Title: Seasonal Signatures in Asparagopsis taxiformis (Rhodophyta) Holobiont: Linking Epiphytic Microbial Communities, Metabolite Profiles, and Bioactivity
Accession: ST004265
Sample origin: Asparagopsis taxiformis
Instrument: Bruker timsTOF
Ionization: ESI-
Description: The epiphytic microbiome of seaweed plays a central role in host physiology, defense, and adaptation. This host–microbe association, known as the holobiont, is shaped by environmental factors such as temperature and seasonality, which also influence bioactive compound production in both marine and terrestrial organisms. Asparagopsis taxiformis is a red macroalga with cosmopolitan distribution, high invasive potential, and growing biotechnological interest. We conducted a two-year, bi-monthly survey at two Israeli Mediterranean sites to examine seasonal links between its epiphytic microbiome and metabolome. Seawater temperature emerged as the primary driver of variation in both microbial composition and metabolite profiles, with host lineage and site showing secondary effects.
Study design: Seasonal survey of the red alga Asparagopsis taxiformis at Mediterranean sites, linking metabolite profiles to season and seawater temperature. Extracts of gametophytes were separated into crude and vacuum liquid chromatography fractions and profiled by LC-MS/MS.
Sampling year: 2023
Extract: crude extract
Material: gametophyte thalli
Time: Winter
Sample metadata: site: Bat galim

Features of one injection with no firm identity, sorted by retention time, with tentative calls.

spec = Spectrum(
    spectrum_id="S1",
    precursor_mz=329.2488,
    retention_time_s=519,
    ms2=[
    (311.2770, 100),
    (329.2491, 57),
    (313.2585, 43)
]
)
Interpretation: Ion formula probably C22H33O2-. This scan alone may not settle the call. The spectrum may be mixed.

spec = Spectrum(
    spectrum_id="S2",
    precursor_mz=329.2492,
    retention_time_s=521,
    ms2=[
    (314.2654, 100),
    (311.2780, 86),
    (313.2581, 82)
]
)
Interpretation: Ion formula probably C22H33O2-. The spectrum may be mixed.

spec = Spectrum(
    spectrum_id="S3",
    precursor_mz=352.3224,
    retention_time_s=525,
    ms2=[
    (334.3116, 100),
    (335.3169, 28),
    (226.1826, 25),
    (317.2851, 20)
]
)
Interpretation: Likely formula C22H43NO2 ([M-H]-, ion C22H42NO2-).
Annotated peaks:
  334.3116 = C22H40NO- (loss of H2O)
  317.2851 = C22H37O- (loss of H2O + NH3)

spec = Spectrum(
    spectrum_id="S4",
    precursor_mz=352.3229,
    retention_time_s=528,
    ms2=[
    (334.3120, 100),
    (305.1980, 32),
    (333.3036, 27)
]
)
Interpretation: Ion formula probably C22H42NO2-.
Annotated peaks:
  334.3120 = C22H40NO- (loss of H2O)
  333.3036 = C22H39NO-•

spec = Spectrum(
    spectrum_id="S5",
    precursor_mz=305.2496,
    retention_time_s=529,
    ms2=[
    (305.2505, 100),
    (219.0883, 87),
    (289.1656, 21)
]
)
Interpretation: Ion formula probably C20H33O2-. This scan alone may not settle the call. The spectrum may be mixed.

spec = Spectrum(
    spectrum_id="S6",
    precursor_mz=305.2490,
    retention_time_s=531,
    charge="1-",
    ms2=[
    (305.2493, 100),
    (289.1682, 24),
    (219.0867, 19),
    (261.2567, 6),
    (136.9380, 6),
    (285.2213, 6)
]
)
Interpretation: Likely formula C20H34O2 ([M-H]-, ion C20H33O2-).

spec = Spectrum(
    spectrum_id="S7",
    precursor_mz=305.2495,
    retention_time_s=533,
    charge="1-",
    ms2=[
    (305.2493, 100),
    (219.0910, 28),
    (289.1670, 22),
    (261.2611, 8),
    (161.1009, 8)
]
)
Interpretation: Ion formula probably C20H33O2-.

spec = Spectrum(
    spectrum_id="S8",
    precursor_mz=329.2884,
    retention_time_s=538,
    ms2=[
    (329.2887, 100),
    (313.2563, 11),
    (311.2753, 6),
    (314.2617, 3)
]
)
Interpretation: Ion formula probably C20H41OS-. This scan alone may not settle the call.
Annotated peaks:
  329.2887 = C20H41OS- precursor
  313.2563 = C19H37OS- (loss of CH4)

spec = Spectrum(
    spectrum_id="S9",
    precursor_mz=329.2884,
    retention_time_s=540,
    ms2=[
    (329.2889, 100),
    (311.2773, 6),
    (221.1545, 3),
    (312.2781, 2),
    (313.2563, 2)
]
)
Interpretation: Ion formula probably C20H41OS-. This scan alone may not settle the call.
Annotated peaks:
  329.2889 = C20H41OS- precursor
  313.2563 = C19H37OS- (loss of CH4)
  311.2773 = C20H39S- (loss of H2O)

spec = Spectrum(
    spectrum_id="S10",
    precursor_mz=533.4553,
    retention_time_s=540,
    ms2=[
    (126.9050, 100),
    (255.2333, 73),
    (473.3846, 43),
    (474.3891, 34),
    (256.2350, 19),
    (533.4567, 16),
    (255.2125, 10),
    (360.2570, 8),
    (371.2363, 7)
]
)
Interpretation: Composition C32H62NaO4-; not identified further. This ion alone may not settle the call. Much of the strong signal is not assigned to this ion. The spectrum may be mixed.

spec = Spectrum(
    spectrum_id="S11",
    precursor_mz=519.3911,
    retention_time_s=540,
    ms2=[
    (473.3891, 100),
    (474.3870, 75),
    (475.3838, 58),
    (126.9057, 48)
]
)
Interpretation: Composition C28H55O8-; not identified further. This scan alone may not settle the call. Much of the strong signal is not assigned to this ion.

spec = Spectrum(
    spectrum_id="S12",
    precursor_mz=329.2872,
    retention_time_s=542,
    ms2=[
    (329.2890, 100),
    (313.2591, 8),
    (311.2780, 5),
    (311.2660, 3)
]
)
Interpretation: Ion formula probably C20H41OS-. This scan alone may not settle the call.

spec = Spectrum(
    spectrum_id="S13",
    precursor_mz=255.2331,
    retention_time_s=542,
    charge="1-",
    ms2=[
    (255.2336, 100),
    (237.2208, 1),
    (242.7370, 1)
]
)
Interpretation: Composition C16H31O2-; not identified further. This scan alone may not settle the call.

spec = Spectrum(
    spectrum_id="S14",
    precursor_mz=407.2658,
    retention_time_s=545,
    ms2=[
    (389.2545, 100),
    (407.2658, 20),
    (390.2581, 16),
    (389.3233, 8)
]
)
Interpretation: Ion formula probably C20H39O8-.
Annotated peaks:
  407.2658 = C20H39O8- precursor
  389.2545 = C20H37O7- (loss of H2O)

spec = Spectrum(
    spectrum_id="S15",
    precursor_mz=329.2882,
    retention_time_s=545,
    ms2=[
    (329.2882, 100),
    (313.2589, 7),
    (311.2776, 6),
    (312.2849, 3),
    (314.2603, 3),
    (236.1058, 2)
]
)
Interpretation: Ion formula probably C20H41OS-. This scan alone may not settle the call.

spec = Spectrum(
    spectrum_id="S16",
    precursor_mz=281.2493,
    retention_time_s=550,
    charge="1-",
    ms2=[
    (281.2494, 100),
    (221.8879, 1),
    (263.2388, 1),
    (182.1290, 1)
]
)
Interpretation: Composition C18H33O2-; not identified further.
